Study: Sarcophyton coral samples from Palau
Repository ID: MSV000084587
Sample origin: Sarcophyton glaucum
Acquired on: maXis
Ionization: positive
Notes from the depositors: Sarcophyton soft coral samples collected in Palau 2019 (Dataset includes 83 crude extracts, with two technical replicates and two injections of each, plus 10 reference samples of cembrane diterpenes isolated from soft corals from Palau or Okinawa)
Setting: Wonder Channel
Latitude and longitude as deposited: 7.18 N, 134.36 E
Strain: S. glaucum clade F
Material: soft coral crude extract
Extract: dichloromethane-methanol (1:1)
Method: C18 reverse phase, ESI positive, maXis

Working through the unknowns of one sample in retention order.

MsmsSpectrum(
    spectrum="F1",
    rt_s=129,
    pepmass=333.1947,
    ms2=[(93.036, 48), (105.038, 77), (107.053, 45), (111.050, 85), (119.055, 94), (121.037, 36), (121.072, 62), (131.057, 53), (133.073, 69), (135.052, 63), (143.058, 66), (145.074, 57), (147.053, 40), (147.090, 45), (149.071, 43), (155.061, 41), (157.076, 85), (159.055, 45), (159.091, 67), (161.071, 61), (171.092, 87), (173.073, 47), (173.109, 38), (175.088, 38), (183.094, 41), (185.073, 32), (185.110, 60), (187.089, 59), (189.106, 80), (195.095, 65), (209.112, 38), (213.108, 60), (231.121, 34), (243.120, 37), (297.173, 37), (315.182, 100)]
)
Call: Neutral losses: H2O to 315.182, 2 H2O to 297.173. Small ions: 171.092 C11H11N2+, 157.076 C10H9N2+, 155.061 C10H7N2+.

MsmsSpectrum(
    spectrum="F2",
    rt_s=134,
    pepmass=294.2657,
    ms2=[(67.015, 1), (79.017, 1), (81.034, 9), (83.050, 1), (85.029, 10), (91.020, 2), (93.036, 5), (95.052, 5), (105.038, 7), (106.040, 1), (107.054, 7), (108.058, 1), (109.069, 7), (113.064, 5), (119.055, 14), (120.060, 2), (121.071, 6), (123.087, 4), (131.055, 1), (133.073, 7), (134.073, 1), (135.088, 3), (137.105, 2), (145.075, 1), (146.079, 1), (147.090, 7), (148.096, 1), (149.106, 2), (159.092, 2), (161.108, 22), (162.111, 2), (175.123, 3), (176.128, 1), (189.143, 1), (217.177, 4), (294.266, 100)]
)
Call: Small ions: 81.034 C5H5O+.

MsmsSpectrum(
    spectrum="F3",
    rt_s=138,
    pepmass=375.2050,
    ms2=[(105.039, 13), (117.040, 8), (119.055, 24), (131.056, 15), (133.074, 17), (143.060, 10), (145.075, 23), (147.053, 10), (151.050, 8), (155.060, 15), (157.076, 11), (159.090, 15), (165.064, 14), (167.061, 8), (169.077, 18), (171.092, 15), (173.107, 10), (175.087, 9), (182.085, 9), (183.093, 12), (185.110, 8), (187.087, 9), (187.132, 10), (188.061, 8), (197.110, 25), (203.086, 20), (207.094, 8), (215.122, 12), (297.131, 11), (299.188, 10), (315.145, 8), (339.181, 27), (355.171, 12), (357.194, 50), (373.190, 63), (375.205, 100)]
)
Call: Neutral losses: H2O to 357.194. Small ions: 173.107 C11H13N2+, 171.092 C11H11N2+, 157.076 C10H9N2+.

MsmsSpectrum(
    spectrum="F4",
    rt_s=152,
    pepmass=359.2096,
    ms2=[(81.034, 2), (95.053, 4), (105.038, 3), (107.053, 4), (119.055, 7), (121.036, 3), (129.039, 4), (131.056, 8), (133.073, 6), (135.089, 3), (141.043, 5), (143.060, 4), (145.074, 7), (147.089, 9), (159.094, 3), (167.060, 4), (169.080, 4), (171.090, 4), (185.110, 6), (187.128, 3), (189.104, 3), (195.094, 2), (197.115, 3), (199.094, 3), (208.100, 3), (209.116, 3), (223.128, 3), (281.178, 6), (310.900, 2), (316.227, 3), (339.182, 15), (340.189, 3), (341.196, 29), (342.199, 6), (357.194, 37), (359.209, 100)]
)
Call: Small ions: 143.060 C9H7N2+, 81.034 C5H5O+.

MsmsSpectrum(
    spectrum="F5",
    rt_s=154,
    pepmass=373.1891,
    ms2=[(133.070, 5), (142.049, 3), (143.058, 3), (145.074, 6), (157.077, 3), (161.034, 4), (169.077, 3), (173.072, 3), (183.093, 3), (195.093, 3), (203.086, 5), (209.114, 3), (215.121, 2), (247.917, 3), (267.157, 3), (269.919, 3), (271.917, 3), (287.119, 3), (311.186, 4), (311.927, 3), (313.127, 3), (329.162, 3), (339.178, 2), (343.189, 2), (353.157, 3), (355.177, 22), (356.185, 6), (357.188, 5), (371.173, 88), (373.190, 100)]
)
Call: Candidate ion formulas, none certain: C17H30N2O5P+, score 0.18. Neutral losses: H2O to 355.177.

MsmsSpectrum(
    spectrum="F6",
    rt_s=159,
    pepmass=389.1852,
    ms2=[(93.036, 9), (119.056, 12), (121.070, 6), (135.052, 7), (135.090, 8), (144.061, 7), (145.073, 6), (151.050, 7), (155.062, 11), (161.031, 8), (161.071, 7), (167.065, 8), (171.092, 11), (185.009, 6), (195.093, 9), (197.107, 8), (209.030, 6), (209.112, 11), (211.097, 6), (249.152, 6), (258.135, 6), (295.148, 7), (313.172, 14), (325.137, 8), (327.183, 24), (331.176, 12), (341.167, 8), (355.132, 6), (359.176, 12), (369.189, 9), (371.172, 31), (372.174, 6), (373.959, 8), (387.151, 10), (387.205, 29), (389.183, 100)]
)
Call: Small ions: 171.092 C11H11N2+, 151.050 C7H7N2O2+.

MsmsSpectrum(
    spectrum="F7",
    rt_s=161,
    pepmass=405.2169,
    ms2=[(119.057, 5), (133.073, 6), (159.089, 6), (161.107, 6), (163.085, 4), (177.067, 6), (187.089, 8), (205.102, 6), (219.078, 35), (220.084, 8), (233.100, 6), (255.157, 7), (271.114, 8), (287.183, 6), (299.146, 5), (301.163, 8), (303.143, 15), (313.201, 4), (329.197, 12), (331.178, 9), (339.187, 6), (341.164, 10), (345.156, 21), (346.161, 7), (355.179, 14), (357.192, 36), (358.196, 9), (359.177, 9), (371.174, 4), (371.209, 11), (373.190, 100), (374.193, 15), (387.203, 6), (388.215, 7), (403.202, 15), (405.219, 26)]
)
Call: Neutral losses: CH4O to 373.190. Small ions: 161.107 C10H13N2+.

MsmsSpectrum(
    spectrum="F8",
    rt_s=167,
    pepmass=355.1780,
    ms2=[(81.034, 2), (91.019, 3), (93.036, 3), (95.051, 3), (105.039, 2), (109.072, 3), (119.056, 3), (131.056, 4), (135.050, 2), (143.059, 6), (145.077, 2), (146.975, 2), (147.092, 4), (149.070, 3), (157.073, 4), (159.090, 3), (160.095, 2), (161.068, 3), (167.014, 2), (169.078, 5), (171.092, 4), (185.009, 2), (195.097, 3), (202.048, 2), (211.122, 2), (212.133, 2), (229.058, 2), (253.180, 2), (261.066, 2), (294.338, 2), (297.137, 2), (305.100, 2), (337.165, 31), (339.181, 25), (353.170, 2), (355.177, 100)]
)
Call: Candidate ion formulas, none certain: C19H23N4O3+, score 0.09. Small ions: 171.092 C11H11N2+.
